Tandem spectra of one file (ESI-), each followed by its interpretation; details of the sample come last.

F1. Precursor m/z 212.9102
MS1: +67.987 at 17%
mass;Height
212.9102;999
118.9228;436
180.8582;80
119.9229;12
Likely inorganic or metal-containing ion. (p = 0.80). RT = 1676 s CE 21.5.

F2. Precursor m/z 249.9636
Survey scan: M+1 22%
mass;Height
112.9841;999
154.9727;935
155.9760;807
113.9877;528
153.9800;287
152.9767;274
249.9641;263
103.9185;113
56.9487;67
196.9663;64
Likely inorganic or metal-containing ion. (p = 0.80). RT = 1676 s CE 21.5.

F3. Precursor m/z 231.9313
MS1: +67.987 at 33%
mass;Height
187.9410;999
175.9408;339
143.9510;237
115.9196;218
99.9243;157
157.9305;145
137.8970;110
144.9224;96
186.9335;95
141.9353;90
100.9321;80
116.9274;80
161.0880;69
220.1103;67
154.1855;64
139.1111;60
Likely inorganic or metal-containing ion. (p = 0.80). RT = 1676 s CE 21.5.

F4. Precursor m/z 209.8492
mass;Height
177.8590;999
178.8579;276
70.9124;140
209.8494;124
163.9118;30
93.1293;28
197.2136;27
Likely inorganic or metal-containing ion. This scan alone may not settle the call. (p = 0.78). RT = 1677 s CE 21.5.

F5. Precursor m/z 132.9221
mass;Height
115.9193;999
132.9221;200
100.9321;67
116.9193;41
Likely inorganic or metal-containing ion. This scan alone may not settle the call. (p = 0.77). RT = 1678 s CE 21.5.

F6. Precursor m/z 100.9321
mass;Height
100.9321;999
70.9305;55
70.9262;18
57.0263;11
Likely inorganic or metal-containing ion. This scan alone may not settle the call. (p = 0.78). RT = 1678 s CE 21.5.

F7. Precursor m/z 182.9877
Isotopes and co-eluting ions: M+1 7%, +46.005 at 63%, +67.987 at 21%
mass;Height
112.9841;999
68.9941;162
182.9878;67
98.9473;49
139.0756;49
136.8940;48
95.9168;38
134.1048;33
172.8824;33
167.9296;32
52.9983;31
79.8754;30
Likely inorganic or metal-containing ion. This scan alone may not settle the call. (p = 0.78). RT = 1678 s CE 21.5.

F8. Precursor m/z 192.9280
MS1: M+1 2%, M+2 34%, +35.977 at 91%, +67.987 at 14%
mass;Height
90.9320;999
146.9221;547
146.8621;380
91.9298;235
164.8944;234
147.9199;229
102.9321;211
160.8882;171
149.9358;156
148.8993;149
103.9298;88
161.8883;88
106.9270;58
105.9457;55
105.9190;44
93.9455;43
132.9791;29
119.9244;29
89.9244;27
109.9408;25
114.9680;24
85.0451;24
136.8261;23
Likely inorganic or metal-containing ion. (p = 0.80). RT = 1679 s CE 21.5.

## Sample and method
Species: Solanum lycopersicum
MS platform: Thermo Q Exactive Plus Orbitrap
Sample: treatment: control (no waterlogging); material: roots; extract: isopropanol/chloroform/methanol lipid extraction; strain: Moneymaker; method: C30 reversed phase, negative mode; chromatography: Reversed phase; Thermo Accucore C30 (150 x 2.1mm,2.6um)
Dataset: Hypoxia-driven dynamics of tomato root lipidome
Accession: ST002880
